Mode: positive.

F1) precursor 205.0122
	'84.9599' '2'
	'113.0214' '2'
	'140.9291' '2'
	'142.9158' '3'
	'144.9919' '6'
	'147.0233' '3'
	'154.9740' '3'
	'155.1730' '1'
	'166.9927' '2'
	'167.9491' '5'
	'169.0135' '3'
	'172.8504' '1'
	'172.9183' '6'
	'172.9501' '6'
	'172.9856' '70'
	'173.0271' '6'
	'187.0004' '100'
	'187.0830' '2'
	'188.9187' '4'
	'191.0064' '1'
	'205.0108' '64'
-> Losses from the precursor: H2O to 187.0004, CH4O to 172.9856. No formula scored well. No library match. RT 5.1 min.

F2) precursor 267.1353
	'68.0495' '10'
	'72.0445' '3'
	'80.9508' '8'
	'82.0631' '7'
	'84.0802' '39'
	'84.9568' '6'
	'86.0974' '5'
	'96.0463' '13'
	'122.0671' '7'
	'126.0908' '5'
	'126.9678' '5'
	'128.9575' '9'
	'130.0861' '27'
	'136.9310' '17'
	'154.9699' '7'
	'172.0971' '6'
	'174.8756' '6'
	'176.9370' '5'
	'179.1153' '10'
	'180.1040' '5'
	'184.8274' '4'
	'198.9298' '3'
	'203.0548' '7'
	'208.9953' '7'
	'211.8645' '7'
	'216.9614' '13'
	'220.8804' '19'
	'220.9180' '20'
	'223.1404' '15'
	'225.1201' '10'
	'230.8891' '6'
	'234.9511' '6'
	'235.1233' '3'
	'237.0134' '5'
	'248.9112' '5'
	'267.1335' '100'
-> No formula scored well. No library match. RT 3.0 min.

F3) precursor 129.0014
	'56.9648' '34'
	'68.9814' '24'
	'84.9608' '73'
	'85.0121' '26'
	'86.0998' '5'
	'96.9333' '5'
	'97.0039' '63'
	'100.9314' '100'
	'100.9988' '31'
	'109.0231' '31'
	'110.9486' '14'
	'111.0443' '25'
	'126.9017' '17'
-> Losses from the precursor: CO2 to 85.0121. No formula scored well. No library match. RT 4.5 min.

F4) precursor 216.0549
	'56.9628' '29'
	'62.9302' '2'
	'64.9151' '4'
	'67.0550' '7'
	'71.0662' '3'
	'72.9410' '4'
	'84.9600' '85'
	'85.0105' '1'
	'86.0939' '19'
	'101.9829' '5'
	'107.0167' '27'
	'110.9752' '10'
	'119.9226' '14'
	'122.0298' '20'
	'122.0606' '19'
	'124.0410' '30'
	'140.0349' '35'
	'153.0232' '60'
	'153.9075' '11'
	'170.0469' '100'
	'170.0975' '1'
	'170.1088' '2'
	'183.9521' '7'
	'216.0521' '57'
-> No formula scored well. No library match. RT 2.9 min.

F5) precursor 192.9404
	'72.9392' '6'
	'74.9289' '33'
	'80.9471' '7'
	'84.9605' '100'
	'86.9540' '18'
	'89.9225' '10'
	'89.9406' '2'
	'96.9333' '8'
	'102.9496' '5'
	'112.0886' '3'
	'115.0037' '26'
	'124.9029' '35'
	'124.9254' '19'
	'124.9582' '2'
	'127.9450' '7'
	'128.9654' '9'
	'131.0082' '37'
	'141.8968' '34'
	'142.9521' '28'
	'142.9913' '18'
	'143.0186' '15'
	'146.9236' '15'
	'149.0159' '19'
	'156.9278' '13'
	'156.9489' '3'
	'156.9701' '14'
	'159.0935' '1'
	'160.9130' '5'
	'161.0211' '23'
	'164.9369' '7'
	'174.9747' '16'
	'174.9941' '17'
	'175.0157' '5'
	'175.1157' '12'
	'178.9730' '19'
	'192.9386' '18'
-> Reads as inorganic or metal-containing ion. RT 5.0 min.

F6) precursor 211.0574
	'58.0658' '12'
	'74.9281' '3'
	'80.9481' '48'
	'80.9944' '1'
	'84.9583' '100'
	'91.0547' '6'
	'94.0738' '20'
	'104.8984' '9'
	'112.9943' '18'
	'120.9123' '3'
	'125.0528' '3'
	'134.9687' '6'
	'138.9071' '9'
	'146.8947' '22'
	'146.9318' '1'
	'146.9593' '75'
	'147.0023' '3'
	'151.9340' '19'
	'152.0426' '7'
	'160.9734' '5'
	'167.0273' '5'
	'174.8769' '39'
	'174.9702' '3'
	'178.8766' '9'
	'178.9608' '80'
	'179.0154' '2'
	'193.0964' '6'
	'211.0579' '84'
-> No formula scored well. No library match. RT 5.2 min.

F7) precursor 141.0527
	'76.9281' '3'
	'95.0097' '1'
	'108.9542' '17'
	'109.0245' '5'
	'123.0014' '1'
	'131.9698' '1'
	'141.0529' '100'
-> Tentative composition C5H10NaO3+. RT 5.3 min.

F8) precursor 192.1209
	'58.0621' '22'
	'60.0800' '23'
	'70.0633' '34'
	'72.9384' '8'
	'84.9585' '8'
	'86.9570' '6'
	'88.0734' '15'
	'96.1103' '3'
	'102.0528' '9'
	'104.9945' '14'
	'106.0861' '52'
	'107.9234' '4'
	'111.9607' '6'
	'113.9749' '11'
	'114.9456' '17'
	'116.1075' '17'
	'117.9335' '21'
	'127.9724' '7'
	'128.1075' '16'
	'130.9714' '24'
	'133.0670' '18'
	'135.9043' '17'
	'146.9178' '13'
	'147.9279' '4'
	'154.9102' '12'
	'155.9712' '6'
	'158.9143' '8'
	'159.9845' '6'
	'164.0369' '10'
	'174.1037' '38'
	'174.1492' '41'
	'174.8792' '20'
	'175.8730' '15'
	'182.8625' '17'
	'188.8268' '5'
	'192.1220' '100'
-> No formula scored well. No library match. RT 3.4 min.

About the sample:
Source: Mus musculus
Acquired on: 6545 Q-TOF LC/MS
Preparation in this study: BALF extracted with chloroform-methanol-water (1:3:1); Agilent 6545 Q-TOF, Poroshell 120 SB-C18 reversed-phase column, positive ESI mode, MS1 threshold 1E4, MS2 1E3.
Health: healthy
Extract: chloroform-methanol-water (1:3:1)
Treatment: no ARDS, untreated
Material: bronchoalveolar lavage fluid
Latitude and longitude as deposited: 40.00 N, 83.02 W
Dataset: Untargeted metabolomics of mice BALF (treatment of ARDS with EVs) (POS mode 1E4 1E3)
